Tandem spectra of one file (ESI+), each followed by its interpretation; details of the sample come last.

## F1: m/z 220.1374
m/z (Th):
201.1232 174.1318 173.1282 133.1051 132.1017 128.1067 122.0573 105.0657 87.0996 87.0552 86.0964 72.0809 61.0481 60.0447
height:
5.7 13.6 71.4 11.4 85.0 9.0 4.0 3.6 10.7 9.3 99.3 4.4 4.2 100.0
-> [M+H]+ of C9H18N2O4; a weak lead is Serylleucine, CC(C)CC(NC(=O)C(N)CO)C(=O)O or something close to it. The selected precursor is its M+1 isotope peak. Estimated probability 0.59. Eluted at 27 s.

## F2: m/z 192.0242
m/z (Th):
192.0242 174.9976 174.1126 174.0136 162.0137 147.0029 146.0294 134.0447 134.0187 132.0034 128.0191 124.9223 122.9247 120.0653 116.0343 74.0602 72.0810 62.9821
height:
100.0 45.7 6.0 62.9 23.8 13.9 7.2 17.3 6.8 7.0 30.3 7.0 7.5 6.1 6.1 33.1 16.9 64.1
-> Mass differences fit NH3 to 174.9976, H2O to 174.0136, CH2O to 162.0137, C5H7NO3 to 62.9821. Eluted at 17 s.

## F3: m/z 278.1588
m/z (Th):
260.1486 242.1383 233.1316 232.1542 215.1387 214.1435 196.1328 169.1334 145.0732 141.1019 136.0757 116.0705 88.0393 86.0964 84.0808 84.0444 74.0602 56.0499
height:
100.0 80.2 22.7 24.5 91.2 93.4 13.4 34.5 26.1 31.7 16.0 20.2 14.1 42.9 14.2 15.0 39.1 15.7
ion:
[C12H22NO5+ loss of H2O] [C12H20NO4+ loss of 2 H2O] - [C11H22NO4+ loss of CH2O2] - [C11H20NO3+ loss of CH2O2 + H2O] [C11H18NO2+ loss of CH6O4] - - - [C8H10NO+] [C5H10NO2+] [C3H6NO2+] [C5H12N+] [C5H10N+] [C4H6NO+] [C3H8NO+] [C3H6N+]
-> Ion formula probably C12H24NO6+. Estimated probability 0.56. Eluted at 29 s.

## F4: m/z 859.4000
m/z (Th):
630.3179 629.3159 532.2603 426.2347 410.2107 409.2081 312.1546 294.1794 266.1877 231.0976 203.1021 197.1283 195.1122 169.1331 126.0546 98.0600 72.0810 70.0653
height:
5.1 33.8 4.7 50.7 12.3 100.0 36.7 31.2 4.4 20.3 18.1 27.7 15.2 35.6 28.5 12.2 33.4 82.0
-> Low-mass fragments fit 169.1331 C9H17N2O+, 126.0546 C6H8NO2+, 98.0600 C5H8NO+, 72.0810 C4H10N+, 70.0653 C4H8N+. Often a marker: 70.0653 (proline immonium); isomers are possible. Eluted at 40 s.

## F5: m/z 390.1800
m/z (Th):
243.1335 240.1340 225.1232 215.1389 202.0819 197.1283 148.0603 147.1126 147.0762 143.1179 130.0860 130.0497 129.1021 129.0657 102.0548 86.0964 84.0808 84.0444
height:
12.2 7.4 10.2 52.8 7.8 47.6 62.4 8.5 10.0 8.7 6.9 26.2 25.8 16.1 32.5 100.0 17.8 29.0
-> Low-mass fragments fit 148.0603 C5H10NO4+, 147.1126 C6H15N2O2+, 147.0762 C5H11N2O3+, 143.1179 C7H15N2O+, 130.0860 C6H12NO2+, 130.0497 C5H8NO3+, 129.1021 C6H13N2O+, 129.0657 C5H9N2O2+, 102.0548 C4H8NO2+, 86.0964 C5H12N+, 84.0808 C5H10N+, 84.0444 C4H6NO+. Often a marker: 86.0964 (leucine or isoleucine immonium), 84.0808 (lysine or pipecolate immonium), 84.0444 (glutamate or glutamine fragment); isomers are possible. Eluted at 28 s.

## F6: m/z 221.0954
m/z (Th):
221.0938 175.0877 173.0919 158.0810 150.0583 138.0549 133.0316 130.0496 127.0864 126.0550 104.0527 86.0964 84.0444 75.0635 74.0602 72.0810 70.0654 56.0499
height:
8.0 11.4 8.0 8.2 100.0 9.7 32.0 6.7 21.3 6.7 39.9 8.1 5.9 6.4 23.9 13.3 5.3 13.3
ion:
[C8H17N2O3S+ precursor] - [C7H13N2O3+ loss of CH4S] [C7H12NO3+ loss of CH5NS] [C5H12NO2S+ loss of C3H5NO] [C7H8NO2+ loss of CH9NOS] [C5H9O2S+ loss of C3H8N2O] [C5H8NO3+ loss of C3H9NS] [C6H11N2O+ loss of C2H6O2S] [C6H8NO2+ loss of C2H9NOS] [C4H10NS+] [C5H12N+] [C4H6NO+] - [C3H8NO+] [C4H10N+] [C4H8N+] [C3H6N+]
-> [M+H]+ of C8H16N2O3S; a weak lead is Alanyl-methionine, CSCCC(NC(=O)C(C)N)C(=O)O or something close to it. Estimated probability 0.53. Eluted at 24 s.
Structure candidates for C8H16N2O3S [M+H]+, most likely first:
Alanyl-methionine, CSCCC(NC(=O)C(C)N)C(=O)O, p=53%
none of these, p=47%

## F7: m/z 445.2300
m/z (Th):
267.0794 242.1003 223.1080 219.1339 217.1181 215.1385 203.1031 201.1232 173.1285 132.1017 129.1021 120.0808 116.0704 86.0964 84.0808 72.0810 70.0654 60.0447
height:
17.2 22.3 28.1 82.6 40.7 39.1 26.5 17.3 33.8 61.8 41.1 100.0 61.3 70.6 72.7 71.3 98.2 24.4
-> Candidate ion formulas, none certain: C20H29N8O4+, score 0.08. Low-mass fragments fit 173.1285 C8H17N2O2+, 132.1017 C6H14NO2+, 129.1021 C6H13N2O+, 120.0808 C8H10N+, 116.0704 C5H10NO2+, 86.0964 C5H12N+, 84.0808 C5H10N+, 72.0810 C4H10N+, 70.0654 C4H8N+, 60.0447 C2H6NO+. Often a marker: 120.0808 (phenylalanine immonium), 86.0964 (leucine or isoleucine immonium), 84.0808 (lysine or pipecolate immonium); isomers are possible. Eluted at 33 s.

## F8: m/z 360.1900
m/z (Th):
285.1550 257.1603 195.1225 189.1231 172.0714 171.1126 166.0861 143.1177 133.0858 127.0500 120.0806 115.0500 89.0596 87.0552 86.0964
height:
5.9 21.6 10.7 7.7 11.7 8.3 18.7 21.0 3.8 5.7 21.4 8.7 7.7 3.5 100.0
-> Candidate ion formulas, none certain: C19H26N3O4+, score 0.13. Low-mass fragments fit 172.0714 C6H10N3O3+, 171.1126 C8H15N2O2+, 143.1177 C7H15N2O+, 127.0500 C5H7N2O2+, 120.0806 C8H10N+, 115.0500 C4H7N2O2+, 89.0596 C4H9O2+, 86.0964 C5H12N+. Often a marker: 120.0806 (phenylalanine immonium), 86.0964 (leucine or isoleucine immonium); isomers are possible. Eluted at 29 s.

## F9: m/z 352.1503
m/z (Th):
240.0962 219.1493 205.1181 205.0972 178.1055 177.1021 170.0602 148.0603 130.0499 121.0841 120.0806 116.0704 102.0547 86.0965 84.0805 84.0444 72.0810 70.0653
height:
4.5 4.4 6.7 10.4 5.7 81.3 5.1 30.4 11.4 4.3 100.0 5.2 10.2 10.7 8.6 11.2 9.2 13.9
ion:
- [C13H19N2O+] [C8H17N2O4+] [C11H13N2O2+] - [C10H13N2O+] [C11H8NO+] [C5H10NO4+] [C5H8NO3+] - [C8H10N+] [C5H10NO2+] [C4H8NO2+] [C5H12N+] [C5H10N+] [C4H6NO+] [C4H10N+] [C4H8N+]
-> [M+H]+ of C16H21N3O6; a weak lead is Gly-Phe-Glu, NCC(=O)NC(Cc1ccccc1)C(=O)NC(CCC(=O)O)C(=O)O or something close to it. Estimated probability 0.63. Eluted at 46 s.
Structure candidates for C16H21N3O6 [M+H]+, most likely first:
Gly-Phe-Glu, NCC(=O)NC(Cc1ccccc1)C(=O)NC(CCC(=O)O)C(=O)O, p=63%
Phe-Gly-Glu, NC(Cc1ccccc1)C(=O)NCC(=O)NC(CCC(=O)O)C(=O)O, p=3%
none of these, p=34%

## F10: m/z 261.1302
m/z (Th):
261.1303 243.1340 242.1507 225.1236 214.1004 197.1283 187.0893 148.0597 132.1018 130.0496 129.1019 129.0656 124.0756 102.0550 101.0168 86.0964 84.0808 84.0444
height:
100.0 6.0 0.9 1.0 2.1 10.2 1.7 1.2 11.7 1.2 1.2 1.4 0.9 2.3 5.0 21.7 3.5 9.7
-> Low-mass fragments fit 132.1018 C6H14NO2+, 129.1019 C6H13N2O+, 129.0656 C5H9N2O2+, 102.0550 C4H8NO2+, 86.0964 C5H12N+, 84.0808 C5H10N+, 84.0444 C4H6NO+. Often a marker: 86.0964 (leucine or isoleucine immonium), 84.0808 (lysine or pipecolate immonium), 84.0444 (glutamate or glutamine fragment); isomers are possible. Eluted at 44 s.

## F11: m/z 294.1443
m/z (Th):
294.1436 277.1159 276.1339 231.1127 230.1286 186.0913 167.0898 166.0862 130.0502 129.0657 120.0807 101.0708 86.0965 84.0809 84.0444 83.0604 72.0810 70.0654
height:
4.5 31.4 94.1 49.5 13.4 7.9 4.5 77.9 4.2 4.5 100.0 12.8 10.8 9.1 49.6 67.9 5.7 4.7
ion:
[C14H20N3O4+ precursor] - [C14H18N3O3+ loss of H2O] [C13H15N2O2+ loss of CH5NO2] [C13H16N3O+ loss of CH2O2 + H2O] [C12H12NO+] - [C9H12NO2+] [C5H8NO3+] [C5H9N2O2+] [C8H10N+] [C4H9N2O+] [C5H12N+] [C5H10N+] [C4H6NO+] [C4H7N2+] [C4H10N+] [C4H8N+]
-> [M+H]+ of C14H19N3O4; a weak lead is Gln-Phe, NC(=O)CCC(N)C(=O)NC(Cc1ccccc1)C(=O)O or something close to it. Estimated probability 0.69. Eluted at 44 s.
Structure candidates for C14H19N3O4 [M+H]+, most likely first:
Gln-Phe, NC(=O)CCC(N)C(=O)NC(Cc1ccccc1)C(=O)O, p=69%
none of these, p=31%

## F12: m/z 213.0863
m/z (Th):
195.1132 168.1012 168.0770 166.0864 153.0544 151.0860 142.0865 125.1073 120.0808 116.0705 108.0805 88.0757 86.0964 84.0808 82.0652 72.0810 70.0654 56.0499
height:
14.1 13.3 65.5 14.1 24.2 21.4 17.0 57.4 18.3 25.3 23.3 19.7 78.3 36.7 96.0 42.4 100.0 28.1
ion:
- - - - [C8H9O3+ loss of CH4N2O] [C8H11N2O+ loss of CH2O3] [C7H12NO2+ loss of C2HNO2] [C7H13N2+ loss of C2O4] [C8H10N+ loss of CH3NO4] [C5H10NO2+ loss of C4H3NO2] [C7H10N+] [C4H10NO+] - [C5H10N+] [C5H8N+] [C4H10N+] [C4H8N+] [C3H6N+]
-> Ion formula probably C9H13N2O4+. Estimated probability 0.79. Eluted at 45 s.

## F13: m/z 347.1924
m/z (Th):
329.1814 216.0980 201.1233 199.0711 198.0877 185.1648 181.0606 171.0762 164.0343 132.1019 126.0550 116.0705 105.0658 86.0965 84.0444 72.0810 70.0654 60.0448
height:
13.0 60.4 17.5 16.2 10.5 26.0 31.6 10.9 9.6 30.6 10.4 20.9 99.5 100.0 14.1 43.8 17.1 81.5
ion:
[C14H25N4O5+ loss of H2O] [C8H14N3O4+] [C9H17N2O3+] [C8H11N2O4+] [C8H12N3O3+] [C10H21N2O+] [C8H9N2O3+] [C7H11N2O3+] [C8H6NO3+] [C6H14NO2+] [C6H8NO2+] [C5H10NO2+] [C3H9N2O2+] [C5H12N+] [C4H6NO+] [C4H10N+] [C4H8N+] [C2H6NO+]
-> [M+H]+ of C14H26N4O6; a weak lead is Ser-Gln-Ile, CCC(C)C(NC(=O)C(CCC(N)=O)NC(=O)C(N)CO)C(=O)O or something close to it. Estimated probability 0.52. Eluted at 36 s.
Structure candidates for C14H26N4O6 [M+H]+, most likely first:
Ser-Gln-Ile, CCC(C)C(NC(=O)C(CCC(N)=O)NC(=O)C(N)CO)C(=O)O, p=13%
Ser-Gln-Leu, CC(C)CC(NC(=O)C(CCC(N)=O)NC(=O)C(N)CO)C(=O)O, p=10%
none of these, p=77%

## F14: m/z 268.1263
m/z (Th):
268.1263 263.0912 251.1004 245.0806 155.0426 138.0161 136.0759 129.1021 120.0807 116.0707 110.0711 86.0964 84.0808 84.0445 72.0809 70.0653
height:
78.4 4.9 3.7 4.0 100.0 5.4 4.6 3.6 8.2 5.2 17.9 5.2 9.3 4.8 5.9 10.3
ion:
[C10H19N3NaO4+ precursor] - - - [C4H8N2NaO3+] [C4H5NNaO3+] [C8H10NO+] - [C8H10N+] [C5H10NO2+] [C5H8N3+] [C5H12N+] [C5H10N+] [C4H6NO+] [C4H10N+] [C4H8N+]
-> Ion C10H19N3NaO4+, likely [M+Na]+ of C10H19N3O4; structure open. Estimated probability 0.73. Eluted at 34 s.

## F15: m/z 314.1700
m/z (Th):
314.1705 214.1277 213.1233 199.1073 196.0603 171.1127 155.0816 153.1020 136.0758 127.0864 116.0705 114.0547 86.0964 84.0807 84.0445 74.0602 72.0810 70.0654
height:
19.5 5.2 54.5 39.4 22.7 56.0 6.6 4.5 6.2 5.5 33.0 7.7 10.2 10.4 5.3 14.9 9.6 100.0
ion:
[C14H24N3O5+ precursor] - [C10H17N2O3+] [C9H15N2O3+] [C9H10NO4+] [C8H15N2O2+] [C7H11N2O2+] [C8H13N2O+] [C8H10NO+] [C6H11N2O+] [C5H10NO2+] [C5H8NO2+] [C5H12N+] [C5H10N+] [C4H6NO+] [C3H8NO+] [C4H10N+] [C4H8N+]
-> [M+H]+ of C14H23N3O5; probably Thr-Pro-Pro, CC(O)C(N)C(=O)N1CCCC1C(=O)N1CCCC1C(=O)O or a near isomer. Estimated probability 0.75. Eluted at 25 s.
Structure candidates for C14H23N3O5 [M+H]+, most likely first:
Thr-Pro-Pro, CC(O)C(N)C(=O)N1CCCC1C(=O)N1CCCC1C(=O)O, p=75%
none of these, p=25%

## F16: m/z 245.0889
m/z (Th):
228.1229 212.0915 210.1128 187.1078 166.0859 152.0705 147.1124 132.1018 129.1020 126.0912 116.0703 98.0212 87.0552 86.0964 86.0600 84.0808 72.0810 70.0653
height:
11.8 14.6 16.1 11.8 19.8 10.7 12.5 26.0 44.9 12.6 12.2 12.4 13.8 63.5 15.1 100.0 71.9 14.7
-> Mass differences fit H3PO4 to 147.1124. Low-mass fragments fit 152.0705 C8H10NO2+, 147.1124 C6H15N2O2+, 132.1018 C6H14NO2+, 126.0912 C7H12NO+, 116.0703 C5H10NO2+, 87.0552 C3H7N2O+, 86.0964 C5H12N+, 86.0600 C4H8NO+, 84.0808 C5H10N+, 72.0810 C4H10N+, 70.0653 C4H8N+. Often a marker: 86.0964 (leucine or isoleucine immonium), 84.0808 (lysine or pipecolate immonium); isomers are possible. Eluted at 45 s.

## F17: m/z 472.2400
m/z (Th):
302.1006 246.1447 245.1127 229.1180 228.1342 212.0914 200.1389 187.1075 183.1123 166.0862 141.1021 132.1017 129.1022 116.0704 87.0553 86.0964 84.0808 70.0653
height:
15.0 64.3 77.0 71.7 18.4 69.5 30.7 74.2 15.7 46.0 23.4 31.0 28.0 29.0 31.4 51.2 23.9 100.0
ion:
- [C10H20N3O4+] [C10H17N2O5+] [C10H17N2O4+] [C10H18N3O3+] [C10H14NO4+] [C9H18N3O2+] [C8H15N2O3+] [C9H15N2O2+] [C9H12NO2+] [C7H13N2O+] [C6H14NO2+] [C6H13N2O+] [C5H10NO2+] [C3H7N2O+] [C5H12N+] [C5H10N+] [C4H8N+]
-> Ion formula probably C20H34N5O8+. Estimated probability 0.53. Eluted at 33 s.

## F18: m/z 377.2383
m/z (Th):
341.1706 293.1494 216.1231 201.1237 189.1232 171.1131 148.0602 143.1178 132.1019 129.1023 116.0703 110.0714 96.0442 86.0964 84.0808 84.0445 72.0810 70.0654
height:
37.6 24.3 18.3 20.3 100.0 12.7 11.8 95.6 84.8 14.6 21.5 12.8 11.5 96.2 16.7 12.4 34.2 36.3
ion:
- - [C10H18NO4+] [C9H17N2O3+] [C8H17N2O3+] [C8H15N2O2+] [C5H10NO4+] [C7H15N2O+] [C6H14NO2+] [C6H13N2O+] [C5H10NO2+] [C5H8N3+] [C5H6NO+] [C5H12N+] [C5H10N+] [C4H6NO+] [C4H10N+] [C4H8N+]
-> Ion formula probably C16H33N4O6+. Estimated probability 0.63. Eluted at 36 s.

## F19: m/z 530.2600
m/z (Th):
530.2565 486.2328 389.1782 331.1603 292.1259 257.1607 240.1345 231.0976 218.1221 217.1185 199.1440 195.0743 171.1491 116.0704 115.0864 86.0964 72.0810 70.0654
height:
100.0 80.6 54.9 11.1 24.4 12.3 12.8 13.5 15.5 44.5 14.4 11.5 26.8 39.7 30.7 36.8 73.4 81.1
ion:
[C24H37N5NaO7+ precursor] - [C17H26N4NaO5+] [C13H23N4O6+] - [C11H21N4O3+] [C11H18N3O3+] [C9H15N2O5+] - [C9H17N2O4+] [C10H19N2O2+] [C7H12N2NaO3+] [C9H19N2O+] [C5H10NO2+] [C5H11N2O+] [C5H12N+] [C4H10N+] [C4H8N+]
-> Ion C24H37N5NaO7+, likely [M+Na]+ of C24H37N5O7; structure open. This ion alone may not settle the call. Estimated probability 0.73. Eluted at 38 s.

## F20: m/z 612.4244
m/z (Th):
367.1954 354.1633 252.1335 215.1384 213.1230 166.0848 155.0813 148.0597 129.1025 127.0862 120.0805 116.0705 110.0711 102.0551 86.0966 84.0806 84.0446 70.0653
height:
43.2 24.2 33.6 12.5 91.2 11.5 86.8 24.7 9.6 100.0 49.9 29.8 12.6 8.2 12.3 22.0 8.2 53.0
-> Low-mass fragments fit 155.0813 C7H11N2O2+, 129.1025 C6H13N2O+, 127.0862 C6H11N2O+, 120.0805 C8H10N+, 116.0705 C5H10NO2+, 110.0711 C5H8N3+, 102.0551 C4H8NO2+, 86.0966 C5H12N+, 84.0806 C5H10N+, 84.0446 C4H6NO+, 70.0653 C4H8N+. Often a marker: 120.0805 (phenylalanine immonium), 84.0806 (lysine or pipecolate immonium), 70.0653 (proline immonium); isomers are possible. Eluted at 30 s.

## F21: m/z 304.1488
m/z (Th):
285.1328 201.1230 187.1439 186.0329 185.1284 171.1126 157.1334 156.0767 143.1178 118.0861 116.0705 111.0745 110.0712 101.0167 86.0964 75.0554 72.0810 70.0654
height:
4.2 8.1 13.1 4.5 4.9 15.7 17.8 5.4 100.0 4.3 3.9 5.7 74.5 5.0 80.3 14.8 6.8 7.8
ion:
- [C9H17N2O3+] [C9H19N2O2+] - [C9H17N2O2+] [C8H15N2O2+] [C8H17N2O+] [C6H10N3O2+] [C7H15N2O+] [C5H12NO2+] - - [C5H8N3+] - [C5H12N+] [C2H7N2O+] [C4H10N+] [C4H8N+]
-> Ion C12H22N3O6+, likely [M+H]+ of C12H21N3O6; structure open. Estimated probability 0.87. Eluted at 29 s.

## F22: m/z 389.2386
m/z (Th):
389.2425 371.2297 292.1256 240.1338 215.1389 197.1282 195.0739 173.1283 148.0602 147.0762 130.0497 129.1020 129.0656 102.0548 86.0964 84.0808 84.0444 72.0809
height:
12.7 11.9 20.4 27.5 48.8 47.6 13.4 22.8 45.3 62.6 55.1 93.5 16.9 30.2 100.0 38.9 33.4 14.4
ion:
[C17H33N4O6+ precursor] [C17H31N4O5+ loss of H2O] - [C11H18N3O3+] [C10H19N2O3+] [C10H17N2O2+] - [C8H17N2O2+] [C5H10NO4+] [C5H11N2O3+] [C5H8NO3+] [C6H13N2O+] [C5H9N2O2+] [C4H8NO2+] [C5H12N+] [C5H10N+] [C4H6NO+] [C4H10N+]
-> [M+H]+ of C17H32N4O6; a weak lead is Lys-Glu-Ile, CCC(C)C(NC(=O)C(CCC(=O)O)NC(=O)C(N)CCCCN)C(=O)O or something close to it. Estimated probability 0.52. Eluted at 27 s.

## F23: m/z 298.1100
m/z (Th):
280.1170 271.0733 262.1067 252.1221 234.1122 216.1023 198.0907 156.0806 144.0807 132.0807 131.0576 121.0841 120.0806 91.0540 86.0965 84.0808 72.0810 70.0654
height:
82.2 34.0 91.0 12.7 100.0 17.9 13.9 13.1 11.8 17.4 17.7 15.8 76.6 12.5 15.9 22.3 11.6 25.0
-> Low-mass fragments fit 156.0806 C11H10N+, 144.0807 C10H10N+, 132.0807 C9H10N+, 120.0806 C8H10N+, 91.0540 C7H7+, 86.0965 C5H12N+, 84.0808 C5H10N+, 72.0810 C4H10N+, 70.0654 C4H8N+. Often a marker: 120.0806 (phenylalanine immonium), 86.0965 (leucine or isoleucine immonium), 84.0808 (lysine or pipecolate immonium); isomers are possible. Eluted at 32 s.

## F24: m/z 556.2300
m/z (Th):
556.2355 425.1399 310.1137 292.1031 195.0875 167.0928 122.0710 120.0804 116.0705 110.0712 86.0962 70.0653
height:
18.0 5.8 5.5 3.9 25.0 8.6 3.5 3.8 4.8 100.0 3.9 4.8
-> Low-mass fragments fit 167.0928 C7H11N4O+, 110.0712 C5H8N3+. Often a marker: 110.0712 (histidine immonium); isomers are possible. Eluted at 33 s.

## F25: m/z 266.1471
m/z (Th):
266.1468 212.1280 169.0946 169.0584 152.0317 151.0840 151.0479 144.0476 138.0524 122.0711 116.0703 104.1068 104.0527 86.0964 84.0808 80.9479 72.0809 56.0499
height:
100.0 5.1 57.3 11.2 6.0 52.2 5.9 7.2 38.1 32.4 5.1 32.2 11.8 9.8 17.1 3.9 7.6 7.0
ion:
[C11H21N3NaO3+ precursor] [C11H18NO3+ loss of H3N2Na] [C6H14N2NaO2+ loss of C5H7NO] [C5H10N2NaO3+ loss of C6H11N] [C5H7NNaO3+] [C6H12N2NaO+] [C5H8N2NaO2+] - [C5H9NNaO2+] [C6H8N3+] [C5H10NO2+] [C5H14NO+] - [C5H12N+] [C5H10N+] - [C4H10N+] [C3H6N+]
-> [M+Na]+ of C11H21N3O3; a weak lead is Lysylproline, NCCCCC(N)C(=O)N1CCCC1C(=O)O or something close to it. This ion alone may not settle the call. Estimated probability 0.68. Eluted at 18 s.

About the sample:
Species: Homo sapiens
Mass spectrometer: Q Exactive
Study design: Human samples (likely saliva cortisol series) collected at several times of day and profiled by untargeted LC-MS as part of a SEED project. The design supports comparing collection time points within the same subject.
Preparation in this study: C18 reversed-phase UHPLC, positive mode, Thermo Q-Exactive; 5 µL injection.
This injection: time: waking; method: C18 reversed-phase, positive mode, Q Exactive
Data set: SEED - - part 1 Jan 2018
Accession: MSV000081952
